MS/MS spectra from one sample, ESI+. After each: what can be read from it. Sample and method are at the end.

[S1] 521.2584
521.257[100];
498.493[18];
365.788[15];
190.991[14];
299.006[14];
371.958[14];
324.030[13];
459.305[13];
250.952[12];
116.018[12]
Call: Ion formula probably C22H42NaO12+. This ion alone may not settle the call. Much of the strong signal is not assigned to this ion. Observed at 4.0 min.

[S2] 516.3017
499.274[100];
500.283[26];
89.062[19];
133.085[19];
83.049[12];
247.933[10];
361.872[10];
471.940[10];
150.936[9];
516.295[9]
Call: Ion formula probably C22H46NO12+. A better scan would help confirm this. Observed at 4.0 min.

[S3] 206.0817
206.083[100] precursor;
160.075[47];
130.066[46] C9H8N+ indolylmethyl (quinolinium);
188.072[39] C11H10NO2+ (H2O lost);
170.061[32] C11H8NO+ (2 H2O lost);
118.065[30];
146.062[26] C9H8NO+ (C2H4O2 lost);
189.071[20];
144.082[13] C10H10N+ (CH2O3 lost);
181.063[10]
Call: Likely Indolelactic acid, O=C(O)C(O)Cc1c[nH]c2ccccc12 (C11H11NO3, [M+H]+). Likely class: Indoles and derivatives. Observed at 4.1 min.
Chance of each structure for C11H11NO3 [M+H]+: Indolelactic acid, O=C(O)C(O)Cc1c[nH]c2ccccc12, p=88%; none of these, p=12%

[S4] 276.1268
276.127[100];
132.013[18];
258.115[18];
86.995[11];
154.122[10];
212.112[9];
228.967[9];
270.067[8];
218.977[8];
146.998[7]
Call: Losses from the precursor: CH2O2 + H2O to 212.112. Formula: undetermined. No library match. Observed at 4.1 min.

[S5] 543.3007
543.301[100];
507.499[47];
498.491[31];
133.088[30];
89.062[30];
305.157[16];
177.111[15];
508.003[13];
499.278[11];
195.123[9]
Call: Formula: undetermined. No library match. Observed at 4.1 min.

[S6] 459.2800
133.088[100];
89.061[85] C4H9O2+;
459.281[76] precursor;
177.113[65] C8H17O4+;
221.142[25];
285.076[20];
131.071[16] C6H11O3+;
371.224[10];
415.253[9];
209.991[7]
Call: The ion is C20H43O11+. A better scan would help confirm this. Observed at 4.0 min.

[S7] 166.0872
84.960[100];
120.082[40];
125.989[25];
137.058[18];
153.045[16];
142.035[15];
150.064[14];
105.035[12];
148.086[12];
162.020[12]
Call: Ion formula probably C9H12NO2+. May be an in-source fragment. Much of the strong signal is not assigned to this ion. Observed at 4.0 min.

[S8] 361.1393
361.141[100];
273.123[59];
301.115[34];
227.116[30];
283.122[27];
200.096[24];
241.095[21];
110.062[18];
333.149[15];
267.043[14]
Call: The ion is C18H21N2O6+. A better scan would help confirm this. Observed at 4.1 min.

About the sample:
Species: Mus musculus
Instrument: maXis 4G
Setting: specific-pathogen-free
Material: portal vein blood plasma
Dose: undiluted
Extract: methanol
Project: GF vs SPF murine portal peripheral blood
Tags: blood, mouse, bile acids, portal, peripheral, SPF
